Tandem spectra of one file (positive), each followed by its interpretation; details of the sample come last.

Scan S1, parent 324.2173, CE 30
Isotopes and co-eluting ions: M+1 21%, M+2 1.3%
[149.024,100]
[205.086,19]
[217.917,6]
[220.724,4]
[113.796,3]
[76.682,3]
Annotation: Composition C18H30NO4+; not identified further. Eluted at 125 s.
Peaks:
- 149.024 C8H5O3+
Possible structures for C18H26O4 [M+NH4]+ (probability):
- Dipentyl phthalate, CCCCCOC(=O)c1ccccc1C(=O)OCCCCC 0.10
- not listed 0.90

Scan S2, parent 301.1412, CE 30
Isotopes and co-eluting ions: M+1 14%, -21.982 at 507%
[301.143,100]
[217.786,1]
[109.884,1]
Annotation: Composition C16H22NaO4+; not identified further. A better scan would help confirm this. Eluted at 127 s.

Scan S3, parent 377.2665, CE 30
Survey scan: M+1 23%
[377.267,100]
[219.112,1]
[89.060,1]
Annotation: Composition C21H38NaO4+; not identified further. Another ion of the same compound would help confirm this. Eluted at 128 s.

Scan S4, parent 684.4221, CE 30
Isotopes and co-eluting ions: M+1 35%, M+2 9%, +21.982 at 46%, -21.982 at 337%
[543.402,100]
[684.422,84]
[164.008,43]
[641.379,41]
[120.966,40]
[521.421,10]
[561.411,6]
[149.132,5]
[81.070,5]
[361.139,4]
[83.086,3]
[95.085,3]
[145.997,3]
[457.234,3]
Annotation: Ion formula probably C34H64NNaO9P+. Eluted at 130 s.
Peaks:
- 684.422 C34H64NNaO9P+ (precursor)
- 641.379 C32H59NaO9P+ (C2H5N lost)
- 543.402 C32H56NaO5+
- 521.421 C32H57O5+
- 361.139 C14H27NaO7P+
- 164.008 C2H8NNaO4P+
- 149.132 C11H17+
- 81.070 C6H9+

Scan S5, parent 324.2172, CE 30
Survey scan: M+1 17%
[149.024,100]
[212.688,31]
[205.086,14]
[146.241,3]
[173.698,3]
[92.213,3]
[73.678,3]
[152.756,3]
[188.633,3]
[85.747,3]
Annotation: Ion C18H30NO4+, likely [M+NH4]+ of C18H26O4; structure open. Eluted at 130 s.
Peaks:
- 149.024 C8H5O3+
Possible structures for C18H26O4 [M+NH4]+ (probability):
- 1-O-butyl 2-O-hexyl benzene-1,2-dicarboxylate, CCCCCCOC(=O)c1ccccc1C(=O)OCCCC 0.18
- not listed 0.82

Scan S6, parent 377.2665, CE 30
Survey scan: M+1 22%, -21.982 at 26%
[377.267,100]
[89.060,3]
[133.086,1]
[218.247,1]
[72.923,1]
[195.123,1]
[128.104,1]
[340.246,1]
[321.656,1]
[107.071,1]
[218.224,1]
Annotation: Composition C21H38NaO4+; not identified further. Another ion of the same compound would help confirm this. Eluted at 131 s.

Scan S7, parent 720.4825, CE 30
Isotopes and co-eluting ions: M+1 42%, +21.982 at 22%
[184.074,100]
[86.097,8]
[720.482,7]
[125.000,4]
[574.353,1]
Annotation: Ion formula probably C37H71NO10P+. Eluted at 133 s.
Peaks:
- 720.482 C37H71NO10P+ (precursor)
- 184.074 C5H15NO4P+
- 125.000 C2H6O4P+
- 86.097 C5H12N+

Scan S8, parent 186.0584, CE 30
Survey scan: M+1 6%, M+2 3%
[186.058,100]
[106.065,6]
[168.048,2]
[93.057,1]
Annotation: Ion formula probably C8H12NO2S+. The call may need more than this one scan. Eluted at 134 s.
Peaks:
- 186.058 C8H12NO2S+ (precursor)
- 168.048 C8H10NOS+ (H2O lost)
- 106.065 C7H8N+ (CH4O2S lost)
- 93.057 C6H7N+•

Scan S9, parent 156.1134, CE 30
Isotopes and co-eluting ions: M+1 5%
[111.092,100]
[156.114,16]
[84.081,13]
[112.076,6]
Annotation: Ion C7H14N3O+, likely [M+H]+ of C7H13N3O; structure open. Eluted at 134 s.
Peaks:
- 156.114 C7H14N3O+ (precursor)
- 112.076 C6H10NO+ (CH4N2 lost)
- 111.092 C6H11N2+ (CH3NO lost)
- 84.081 C5H10N+ (C2H4N2O lost)

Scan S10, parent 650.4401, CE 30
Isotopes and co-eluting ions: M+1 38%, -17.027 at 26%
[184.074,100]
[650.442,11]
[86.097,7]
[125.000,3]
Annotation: Tentatively the lipid PC 25:1;O (C33H65NO9P, [M]+). Eluted at 135 s.
Peaks:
- 650.442 C33H65NO9P+ (precursor)
- 184.074 C5H15NO4P+
- 86.097 C5H12N+

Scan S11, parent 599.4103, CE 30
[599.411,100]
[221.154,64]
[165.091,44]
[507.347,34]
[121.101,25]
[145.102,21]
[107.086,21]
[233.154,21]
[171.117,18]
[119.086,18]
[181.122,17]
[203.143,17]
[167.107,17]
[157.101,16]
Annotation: Small ions: 171.117 C13H15+, 167.107 C10H15O2+, 165.091 C10H13O2+, 157.101 C12H13+, 119.086 C9H11+, 107.086 C8H11+. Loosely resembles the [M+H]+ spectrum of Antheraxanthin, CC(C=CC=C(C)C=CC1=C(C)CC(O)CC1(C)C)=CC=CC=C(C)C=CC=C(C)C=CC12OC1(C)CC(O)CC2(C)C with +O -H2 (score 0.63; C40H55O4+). Eluted at 138 s.

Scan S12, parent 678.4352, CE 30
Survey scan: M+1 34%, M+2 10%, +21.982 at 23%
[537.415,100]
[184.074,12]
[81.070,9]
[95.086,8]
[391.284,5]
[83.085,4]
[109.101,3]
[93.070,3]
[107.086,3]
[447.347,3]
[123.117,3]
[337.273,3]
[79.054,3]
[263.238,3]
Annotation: Ion formula probably C34H65NO10P+. Eluted at 140 s.
Peaks:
- 537.415 C32H57O6+
- 391.284 C24H39O4+
- 184.074 C5H15NO4P+
- 95.086 C7H11+
- 81.070 C6H9+

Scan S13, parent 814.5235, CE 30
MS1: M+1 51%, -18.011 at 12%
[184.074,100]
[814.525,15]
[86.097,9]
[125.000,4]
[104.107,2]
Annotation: Ion formula probably C43H77NO11P+. Eluted at 140 s.
Peaks:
- 814.525 C43H77NO11P+ (precursor)
- 184.074 C5H15NO4P+
- 86.097 C5H12N+

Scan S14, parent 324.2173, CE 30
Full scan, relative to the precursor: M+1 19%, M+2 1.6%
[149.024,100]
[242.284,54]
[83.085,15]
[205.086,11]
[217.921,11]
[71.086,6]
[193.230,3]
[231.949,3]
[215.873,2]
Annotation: Tentatively Dipentyl phthalate, CCCCCOC(=O)c1ccccc1C(=O)OCCCCC or a related isomer (C18H26O4, [M+NH4]+). Eluted at 141 s.
Peaks:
- 149.024 C8H5O3+
- 83.085 C6H11+
- 71.086 C5H11+

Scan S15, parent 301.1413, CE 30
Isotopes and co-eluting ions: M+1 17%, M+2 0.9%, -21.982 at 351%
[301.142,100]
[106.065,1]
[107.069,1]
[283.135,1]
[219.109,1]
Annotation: Composition C16H22NaO4+; not identified further. Another ion of the same compound would help confirm this. Eluted at 141 s.

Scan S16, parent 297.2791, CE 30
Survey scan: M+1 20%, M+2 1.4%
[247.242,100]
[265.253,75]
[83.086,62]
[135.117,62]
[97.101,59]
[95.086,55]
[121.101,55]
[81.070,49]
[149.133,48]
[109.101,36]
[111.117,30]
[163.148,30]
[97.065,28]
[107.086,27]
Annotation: Ion C19H37O2+, likely [M+H]+ of C19H36O2; structure open. Eluted at 143 s.
Peaks:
- 265.253 C18H33O+ (CH4O lost)
- 247.242 C18H31+ (CH6O2 lost)
- 163.148 C12H19+
- 149.133 C11H17+
- 111.117 C8H15+
- 109.101 C8H13+
- 107.086 C8H11+
- 97.101 C7H13+
- 97.065 C6H9O+
- 95.086 C7H11+
- 83.086 C6H11+
- 81.070 C6H9+

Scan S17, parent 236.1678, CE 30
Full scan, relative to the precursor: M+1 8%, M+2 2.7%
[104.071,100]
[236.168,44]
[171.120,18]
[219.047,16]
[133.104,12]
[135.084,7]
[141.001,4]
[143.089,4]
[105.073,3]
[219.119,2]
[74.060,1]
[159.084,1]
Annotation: Formula candidates: C11H26NO2S+, score 0.62. If C11H26NO2S+: fragments: 171.120 C10H19S+, 135.084 C6H15OS+, 133.104 C7H17S+, 104.071 C4H10NO2+. Eluted at 144 s.

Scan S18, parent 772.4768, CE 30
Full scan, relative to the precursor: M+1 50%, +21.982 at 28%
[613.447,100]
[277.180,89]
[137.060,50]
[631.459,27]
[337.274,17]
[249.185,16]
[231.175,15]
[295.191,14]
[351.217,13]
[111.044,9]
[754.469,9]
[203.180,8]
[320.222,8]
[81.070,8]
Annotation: Losses from the precursor: C2H8NO4P to 631.459. Small ions: 137.060 C8H9O2+, 111.044 C6H7O2+, 81.070 C6H9+. Eluted at 145 s.

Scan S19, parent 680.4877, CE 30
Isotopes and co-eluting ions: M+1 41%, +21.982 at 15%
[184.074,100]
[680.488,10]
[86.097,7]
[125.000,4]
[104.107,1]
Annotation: Ion formula probably C35H71NO9P+. Eluted at 148 s.
Peaks:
- 680.488 C35H71NO9P+ (precursor)
- 184.074 C5H15NO4P+
- 86.097 C5H12N+

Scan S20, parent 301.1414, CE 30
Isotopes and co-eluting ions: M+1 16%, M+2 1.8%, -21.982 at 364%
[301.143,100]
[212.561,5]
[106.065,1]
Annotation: Composition C16H22NaO4+; not identified further. Another ion of the same compound would help confirm this. Eluted at 149 s.

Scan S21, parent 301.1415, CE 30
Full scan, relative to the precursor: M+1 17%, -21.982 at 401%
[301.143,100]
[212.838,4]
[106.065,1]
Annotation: Composition C16H22NaO4+; not identified further. Another ion of the same compound would help confirm this. Eluted at 151 s.

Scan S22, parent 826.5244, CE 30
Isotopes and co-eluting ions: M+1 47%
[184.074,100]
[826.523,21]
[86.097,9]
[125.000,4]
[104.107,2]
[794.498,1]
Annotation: Ion formula probably C44H77NO11P+. Class: Glycerophospholipids. Another ion of the same compound would help confirm this. Eluted at 153 s.
Peaks:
- 826.523 C44H77NO11P+ (precursor)
- 184.074 C5H15NO4P+
- 125.000 C2H6O4P+
- 86.097 C5H12N+

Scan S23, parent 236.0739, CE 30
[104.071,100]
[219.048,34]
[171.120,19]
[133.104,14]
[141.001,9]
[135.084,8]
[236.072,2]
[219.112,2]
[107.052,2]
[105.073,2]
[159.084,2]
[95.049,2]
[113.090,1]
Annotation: Ion formula probably C12H14NO2S+. The call may need more than this one scan. The spectrum may be mixed. Eluted at 154 s.
Peaks:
- 236.072 C12H14NO2S+ (precursor)
- 219.048 C12H11O2S+ (NH3 lost)
- 141.001 C6H5O2S+ (C6H9N lost)

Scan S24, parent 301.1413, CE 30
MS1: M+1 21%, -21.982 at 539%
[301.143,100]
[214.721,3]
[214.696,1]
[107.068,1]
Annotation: Composition C16H22NaO4+; not identified further. Another ion of the same compound would help confirm this. Eluted at 154 s.

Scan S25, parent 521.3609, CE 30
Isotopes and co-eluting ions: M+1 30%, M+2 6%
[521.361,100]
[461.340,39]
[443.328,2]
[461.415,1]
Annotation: Ion formula probably C32H50NaO4+. Eluted at 155 s.
Peaks:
- 521.361 C32H50NaO4+ (precursor)
- 461.340 C30H46NaO2+ (C2H4O2 lost)
- 443.328 C30H44NaO+ (C2H6O3 lost)

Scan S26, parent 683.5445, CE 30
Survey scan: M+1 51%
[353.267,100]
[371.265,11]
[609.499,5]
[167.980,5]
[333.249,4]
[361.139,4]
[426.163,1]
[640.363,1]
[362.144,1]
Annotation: Ion formula probably C38H76NaO8+. Eluted at 156 s.
Peaks:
- 353.267 C19H38NaO4+

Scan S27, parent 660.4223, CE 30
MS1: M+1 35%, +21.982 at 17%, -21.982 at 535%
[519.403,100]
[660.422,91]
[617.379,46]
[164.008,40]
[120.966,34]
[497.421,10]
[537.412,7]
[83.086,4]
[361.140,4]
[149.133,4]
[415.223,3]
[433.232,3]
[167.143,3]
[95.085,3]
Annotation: Tentatively the lipid PE 27:0;O (C32H64NO9P, [M+Na]+). Eluted at 156 s.
Peaks:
- 660.422 C32H64NNaO9P+ (precursor)
- 617.379 C30H59NaO9P+ (C2H5N lost)
- 537.412 C30H58NaO6+
- 519.403 C30H56NaO5+
- 497.421 C30H57O5+
- 164.008 C2H8NNaO4P+
- 83.086 C6H11+

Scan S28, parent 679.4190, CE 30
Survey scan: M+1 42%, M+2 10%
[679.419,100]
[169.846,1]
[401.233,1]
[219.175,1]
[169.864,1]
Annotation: Ion C39H60NaO8+, likely [M+Na]+ of C39H60O8; structure open. Eluted at 157 s.

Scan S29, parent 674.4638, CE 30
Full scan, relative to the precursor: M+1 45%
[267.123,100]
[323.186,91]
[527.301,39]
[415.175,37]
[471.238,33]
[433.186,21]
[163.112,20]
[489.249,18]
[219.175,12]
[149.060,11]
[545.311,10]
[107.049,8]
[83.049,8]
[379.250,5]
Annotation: Likely CC(C)(C)c1cc(CCC(=O)OCC(CO)(CO)COC(=O)CCc2cc(C(C)(C)C)c(O)c(C(C)(C)C)c2)cc(C(C)(C)C)c1O (C39H60O8, [M+NH4]+). Class: Benzene and substituted derivatives. Eluted at 157 s.
Peaks:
- 545.311 C31H45O8+
- 489.249 C27H37O8+
- 433.186 C23H29O8+
- 323.186 C18H27O5+
- 267.123 C14H19O5+
- 219.175 C15H23O+
- 163.112 C11H15O+
- 149.060 C9H9O2+
- 107.049 C7H7O+ hydroxybenzyl
- 83.049 C5H7O+
Possible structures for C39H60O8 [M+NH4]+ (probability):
- CC(C)(C)c1cc(CCC(=O)OCC(CO)(CO)COC(=O)CCc2cc(C(C)(C)C)c(O)c(C(C)(C)C)c2)cc(C(C)(C)C)c1O 0.77
- not listed 0.23

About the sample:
Sample origin: Arabidopsis thaliana
Acquired on: Thermo Q Exactive HF hybrid Orbitrap
Method: lipidomics, CSH C18, positive mode
Material: plant tissue
Study: Arabidopsis Nit1 knockout metabolomics
